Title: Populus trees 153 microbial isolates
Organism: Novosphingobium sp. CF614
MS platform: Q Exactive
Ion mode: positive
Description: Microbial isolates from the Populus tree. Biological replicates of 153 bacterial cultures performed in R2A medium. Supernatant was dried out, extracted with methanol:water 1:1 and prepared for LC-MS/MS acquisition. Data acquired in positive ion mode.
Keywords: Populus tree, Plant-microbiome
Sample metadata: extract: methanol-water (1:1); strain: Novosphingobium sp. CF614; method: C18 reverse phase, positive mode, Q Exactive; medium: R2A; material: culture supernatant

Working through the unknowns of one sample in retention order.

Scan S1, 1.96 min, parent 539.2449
Minor, 5-20% | 299.1607 [C14H23N2O5+]	437.2286	456.2428	329.1709 [C15H25N2O6+]	503.2601	196.0970 [C10H14NO3+]	293.1499 [C15H21N2O4+]	224.0923 [C11H14NO4+]	504.2270	323.1609	342.1742	449.2285
Major, 20-50% | 215.1394 [C10H19N2O3+]	112.0758 [C6H10NO+]	202.1075 [C9H16NO4+]	467.2395	521.2708
Dominant, above 50% of base peak | 455.2395	257.1499 [C12H21N2O4+]	341.1712 [C16H25N2O6+]	503.2251 [C22H35N2O11+]	485.2500
Call: C22H39N2O13+; most likely C22H38N2O13 as [M+H]+. No structure assigned. (p = 0.88)

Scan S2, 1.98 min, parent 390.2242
Minor, 5-20% | 132.1021 [C6H14NO2+]	241.0822	112.0394 [C5H6NO2+]	139.0867 [C7H11N2O+]	295.1657 [C15H23N2O4+]	199.0715 [C8H11N2O4+]	294.1817 [C15H24N3O3+]	373.1975 [C17H29N2O7+]	225.1601 [C12H21N2O2+]	135.0917 [C8H11N2+]	356.1901	116.0707 [C5H10NO2+]	254.1585
Major, 20-50% | 102.0551 [C4H8NO2+]	229.1550 [C11H21N2O3+]	243.1342 [C11H19N2O4+]	130.0501 [C5H8NO3+]	197.1287 [C10H17N2O2+]	111.0918 [C6H11N2+]
Dominant, above 50% of base peak | 355.1868 [C17H27N2O6+]	270.1815 [C13H24N3O3+]	253.1550 [C13H21N2O3+]
Call: Best ion formula, uncertain: C17H32N3O7+. (p = 0.81)

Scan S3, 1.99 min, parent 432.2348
Minor, 5-20% | 268.1187 [C13H18NO5+]	116.0707 [C5H10NO2+]	276.1556 [C11H22N3O5+]	368.2178 [C18H30N3O5+]	238.1077 [C12H16NO4+]	265.1188	268.1741	258.1451 [C11H20N3O4+]	194.1177 [C11H16NO2+]
Major, 20-50% | 432.2335 [C19H34N3O8+ precursor]	130.0864 [C6H12NO2+]	286.1286 [C13H20NO6+]	240.1234 [C12H18NO4+]	285.1813 [C14H25N2O4+]	414.2247 [C19H32N3O7+]	301.1396 [C13H21N2O6+]	222.1128 [C12H16NO3+]	239.1758 [C13H23N2O2+]	255.1341 [C12H19N2O4+]
Dominant, above 50% of base peak | 267.1706 [C14H23N2O3+]	129.1024 [C6H13N2O+]	147.1129 [C6H15N2O2+]
Call: Best ion formula, uncertain: C19H34N3O8+. (p = 0.53)

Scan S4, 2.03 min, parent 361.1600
Minor, 5-20% | 297.1448 [C14H21N2O5+]	343.0934	180.0656 [C9H10NO3+]	224.0921 [C11H14NO4+]	252.0868 [C12H14NO5+]	200.1281 [C10H18NO3+]	343.1295	272.1133 [C12H18NO6+]	185.0557 [C7H9N2O4+]
Major, 20-50% | 215.1392 [C10H19N2O3+]	118.0863 [C5H12NO2+]	159.0998	197.1285 [C10H17N2O2+]	226.1076 [C11H16NO4+]	198.0761 [C9H12NO4+]	244.0817 [C10H14NO6+]	206.0816	148.0605 [C5H10NO4+]	186.1124 [C9H16NO3+]	208.0969 [C11H14NO3+]
Dominant, above 50% of base peak | 158.0966 [C11H12N+]	226.0712 [C10H12NO5+]
Call: C15H25N2O8+; most likely C15H24N2O8 as [M+H]+. No structure assigned. Class: Carboxylic acids and derivatives. A better scan would help confirm this. (p = 0.84)

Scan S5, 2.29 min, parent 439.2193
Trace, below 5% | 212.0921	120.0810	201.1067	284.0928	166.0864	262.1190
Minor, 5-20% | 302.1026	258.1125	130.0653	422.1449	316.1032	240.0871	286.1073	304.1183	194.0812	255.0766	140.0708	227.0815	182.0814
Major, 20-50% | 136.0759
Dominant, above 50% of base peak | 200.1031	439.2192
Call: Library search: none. Formula: undetermined. By mass alone: 140.0708 C7H10NO2+, 136.0759 C8H10NO+, 130.0653 C9H8N+. Possible markers: 136.0759 (tyrosine immonium).

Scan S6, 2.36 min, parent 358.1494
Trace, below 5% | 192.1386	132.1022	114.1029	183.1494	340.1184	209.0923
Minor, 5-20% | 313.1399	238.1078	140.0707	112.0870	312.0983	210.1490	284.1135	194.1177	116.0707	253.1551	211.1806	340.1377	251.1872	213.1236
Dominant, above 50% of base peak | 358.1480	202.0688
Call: Composition C16H24NO8+; not identified further. A better scan would help confirm this.

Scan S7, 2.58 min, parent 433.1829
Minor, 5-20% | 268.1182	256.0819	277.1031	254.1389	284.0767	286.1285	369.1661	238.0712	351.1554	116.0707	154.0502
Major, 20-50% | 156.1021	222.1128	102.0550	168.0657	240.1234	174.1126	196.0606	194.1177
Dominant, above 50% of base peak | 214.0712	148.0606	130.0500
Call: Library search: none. Candidate ion formulas, none certain: C18H29N2O10+, score 0.45. Neutral losses: CH2O2 + H2O to 369.1661. By mass alone: 174.1126 C8H16NO3+, 168.0657 C8H10NO3+, 156.1021 C8H14NO2+, 154.0502 C7H8NO3+, 148.0606 C5H10NO4+, 130.0500 C5H8NO3+, 116.0707 C5H10NO2+, 102.0550 C4H8NO2+.

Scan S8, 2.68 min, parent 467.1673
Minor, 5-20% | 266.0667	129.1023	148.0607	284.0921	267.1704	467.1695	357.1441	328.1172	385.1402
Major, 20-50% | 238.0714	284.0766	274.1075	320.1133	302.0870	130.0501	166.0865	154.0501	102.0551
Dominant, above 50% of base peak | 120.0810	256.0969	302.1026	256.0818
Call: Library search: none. Candidate ion formulas, none certain: C21H27N2O10+, score 0.20. By mass alone: 154.0501 C7H8NO3+, 148.0607 C5H10NO4+, 130.0501 C5H8NO3+, 129.1023 C6H13N2O+, 120.0810 C8H10N+, 102.0551 C4H8NO2+. Possible markers: 120.0810 (phenylalanine immonium).

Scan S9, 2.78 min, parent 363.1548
Minor, 5-20% | 251.1004	259.0492	129.1023 [C6H13N2O+]	192.1018 [C11H14NO2+]	173.0601 [C11H9O2+]	226.1078 [C11H16NO4+]	233.0898	145.0650 [C10H9O+]	154.0838	273.1600 [C16H21N2O2+]	180.1022 [C10H14NO2+]	300.1437
Major, 20-50% | 255.1494 [C16H19N2O+]	256.1333 [C16H18NO2+]	301.1549 [C17H21N2O3+]	300.1230 [C17H18NO4+]	174.0915 [C11H12NO+]
Dominant, above 50% of base peak | 128.0707 [C6H10NO2+]	130.0864 [C6H12NO2+]	319.1655 [C17H23N2O4+]	363.1551 [C18H23N2O6+ precursor]	277.0598
Call: C18H23N2O6+; most likely C18H22N2O6 as [M+H]+. No structure assigned. (p = 0.83)

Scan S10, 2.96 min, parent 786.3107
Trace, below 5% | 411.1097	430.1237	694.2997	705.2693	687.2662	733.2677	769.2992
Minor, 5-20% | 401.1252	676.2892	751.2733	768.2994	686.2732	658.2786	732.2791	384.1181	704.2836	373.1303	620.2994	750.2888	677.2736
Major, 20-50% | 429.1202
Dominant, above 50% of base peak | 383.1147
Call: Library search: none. Formula: undetermined. Neutral losses: H2O to 768.2994, H2O + NH3 to 751.2733.

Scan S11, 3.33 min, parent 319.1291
Trace, below 5% | 302.0694	273.1236 [C15H17N2O3+]	120.0809 [C8H10N+]	144.0444 [C9H6NO+]	136.0758 [C8H10NO+]	156.1022 [C8H14NO2+]	256.0964	256.0641	188.0706	155.0898	126.0914	255.1128	222.1129	181.0861	274.1075	302.1025	160.0428
Minor, 5-20% | 274.1438	292.1376
Major, 20-50% | 291.1342 [C15H19N2O4+]	154.0864 [C8H12NO2+]
Dominant, above 50% of base peak | 319.1293 [C16H19N2O5+ precursor]
Call: Best ion formula, uncertain: C16H19N2O5+. (p = 0.80)

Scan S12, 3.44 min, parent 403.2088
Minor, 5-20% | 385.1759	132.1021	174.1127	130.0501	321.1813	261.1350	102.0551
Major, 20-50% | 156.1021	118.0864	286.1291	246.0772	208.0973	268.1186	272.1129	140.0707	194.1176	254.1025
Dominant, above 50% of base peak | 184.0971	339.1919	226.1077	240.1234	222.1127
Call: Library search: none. Candidate ion formulas, none certain: C18H31N2O8+, score 0.56. The first would be C18H30N2O8 as [M+H]+. Under C18H31N2O8+: fragment formulas: 339.1919 C17H27N2O5+, 321.1813 C17H25N2O4+, 286.1291 C13H20NO6+, 272.1129 C12H18NO6+, 268.1186 C13H18NO5+, 254.1025 C12H16NO5+, 240.1234 C12H18NO4+, 226.1077 C11H16NO4+, 222.1127 C12H16NO3+, 208.0973 C11H14NO3+, 194.1176 C11H16NO2+, 184.0971 C9H14NO3+, 174.1127 C8H16NO3+, 156.1021 C8H14NO2+, 140.0707 C7H10NO2+, 132.1021 C6H14NO2+, 130.0501 C5H8NO3+, 118.0864 C5H12NO2+, 102.0551 C4H8NO2+. Neutral losses: CH2O2 + H2O to 339.1919.

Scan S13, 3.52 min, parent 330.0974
Trace, below 5% | 284.1137	155.0705 [C8H11O3+]	284.1494	129.1024	210.1492	132.1021	250.0865	220.0970	156.0657	102.0551	285.1820
Minor, 5-20% | 130.0501 [C5H8NO3+]	266.1028	295.0800	313.0904	141.0183 [C6H5O4+]	222.1129
Major, 20-50% | 267.1707	266.0816 [C16H12NO3+]	148.0606 [C5H10NO4+]
Dominant, above 50% of base peak | 294.0764 [C17H12NO4+]	312.0870 [C17H14NO5+]
Call: C17H16NO6+; most likely C17H15NO6 as [M+H]+. No structure assigned. (p = 0.81)

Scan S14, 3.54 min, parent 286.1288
Trace, below 5% | 241.1268	184.0607	178.1230	286.1288 [C13H20NO6+ precursor]	156.0656	128.1072	138.0551	118.0864	141.0547
Minor, 5-20% | 129.1024	196.1334 [C11H18NO2+]	172.0606 [C7H10NO4+]	111.0442 [C6H7O2+]	222.1129 [C12H16NO3+]	194.1178 [C11H16NO2+]	249.1601
Major, 20-50% | 127.0391 [C6H7O3+]	268.1741	132.1021 [C6H14NO2+]
Dominant, above 50% of base peak | 267.1707	240.1234 [C12H18NO4+]
Call: C13H20NO6+; most likely C13H19NO6 as [M+H]+. No structure assigned. Class: Carboxylic acids and derivatives. (p = 0.89)

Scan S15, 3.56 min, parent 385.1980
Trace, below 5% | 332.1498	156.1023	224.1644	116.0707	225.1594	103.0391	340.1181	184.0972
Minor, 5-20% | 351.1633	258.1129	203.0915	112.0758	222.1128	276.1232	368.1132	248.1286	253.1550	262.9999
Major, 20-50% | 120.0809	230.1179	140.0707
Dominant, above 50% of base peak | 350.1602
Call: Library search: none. Formula: undetermined. Neutral losses: H2O + NH3 to 350.1602. By mass alone: 140.0707 C7H10NO2+, 120.0809 C8H10N+, 112.0758 C6H10NO+. Possible markers: 120.0809 (phenylalanine immonium).

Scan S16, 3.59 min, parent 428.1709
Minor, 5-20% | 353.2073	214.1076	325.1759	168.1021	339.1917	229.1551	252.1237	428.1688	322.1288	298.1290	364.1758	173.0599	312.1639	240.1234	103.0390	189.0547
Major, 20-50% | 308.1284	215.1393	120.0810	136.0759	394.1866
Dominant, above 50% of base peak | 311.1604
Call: Best ion formula, uncertain: C23H26NO7+. A better scan would help confirm this. Much of the strong signal is not assigned to this ion.

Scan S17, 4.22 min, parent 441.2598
Trace, below 5% | 325.1761 [C16H25N2O5+]	441.2618 [C22H37N2O7+ precursor]	103.0390	240.1232	332.1858	367.2238	348.1183	349.1213	259.1528	229.1549	213.1123
Minor, 5-20% | 286.1441	231.1230 [C11H19O5+]	379.1951	304.1544	254.1389 [C13H20NO4+]	360.1809 [C20H26NO5+]	222.1128 [C12H16NO3+]	276.1599 [C16H22NO3+]
Major, 20-50% | 258.1492	120.0809 [C8H10N+]
Dominant, above 50% of base peak | 378.1916 [C20H28NO6+]
Call: Best ion formula, uncertain: C22H37N2O7+. Another ion of the same compound would help confirm this. (p = 0.63)

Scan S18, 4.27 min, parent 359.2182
Trace, below 5% | 270.1489 [C17H20NO2+]
Minor, 5-20% | 210.1127 [C11H16NO3+]	270.1702 [C14H24NO4+]	313.1552	222.1490 [C13H20NO2+]	242.1390 [C12H20NO4+]	196.1335 [C11H18NO2+]	242.1752 [C13H24NO3+]	166.0863 [C9H12NO2+]	341.2077 [C17H29N2O5+]	295.2021 [C16H27N2O3+]	157.0863 [C8H13O3+]	324.0905	229.1263	214.1444 [C11H20NO3+]	156.1021 [C8H14NO2+]	250.1802 [C15H24NO2+]
Major, 20-50% | 132.1021 [C6H14NO2+]	200.1283 [C10H18NO3+]	224.1648 [C13H22NO2+]
Dominant, above 50% of base peak | 182.1178 [C10H16NO2+]	228.1234 [C11H18NO4+]
Call: Best ion formula, uncertain: C17H31N2O6+. (p = 0.81)

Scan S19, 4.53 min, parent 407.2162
Trace, below 5% | 276.1233	242.1391 [C12H20NO4+]	138.0527 [C5H9NNaO2+]	115.0755	154.0838	210.0505	258.1133	101.0599	109.0648	113.0599
Minor, 5-20% | 252.1406	230.1177	248.1284 [C14H18NO3+]	294.1317 [C13H21NNaO5+]	196.1333 [C11H18NO2+]
Major, 20-50% | 120.0809 [C8H10N+]	407.2166 [C19H32N2NaO6+ precursor]
Dominant, above 50% of base peak | 251.1370 [C11H20N2NaO3+]
Call: C19H32N2NaO6+; most likely C19H32N2O6 as [M+Na]+. No structure assigned. Another ion of the same compound would help confirm this. (p = 0.76)

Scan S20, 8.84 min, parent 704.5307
Trace, below 5% | 686.5209	302.3061
Minor, 5-20% | 244.2274 [C14H30NO2+]	284.2952 [C18H38NO+]	492.4779 [C32H62NO2+]	266.2846 [C18H36N+]	528.5002 [C32H66NO4+]
Major, 20-50% | 511.4920
Dominant, above 50% of base peak | 510.4886 [C32H64NO3+]
Call: Likely Alpha-Galactouronosylceramide II, CCCCCCCCCCCCCCCC(O)C(COC1OC(C(=O)O)C(O)C(O)C1O)NC(=O)C(O)CCCCCCCCCCCC or a close isomer (C38H73NO10, [M+H]+). Class: Sphingolipids. (p = 0.74).
Ranked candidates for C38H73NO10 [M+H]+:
- Alpha-Galactouronosylceramide II, CCCCCCCCCCCCCCCC(O)C(COC1OC(C(=O)O)C(O)C(O)C1O)NC(=O)C(O)CCCCCCCCCCCC: 0.74
- not listed: 0.26

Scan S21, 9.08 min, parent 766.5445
Trace, below 5% | 632.5234
Minor, 5-20% | 591.5157
Major, 20-50% | 590.5126 [C35H69NNaO4+]
Dominant, above 50% of base peak | 766.5446 [C41H77NNaO10+ precursor]
Call: C41H77NNaO10+; most likely C41H77NO10 as [M+Na]+. No structure assigned. Another ion of the same compound would help confirm this. (p = 0.87)
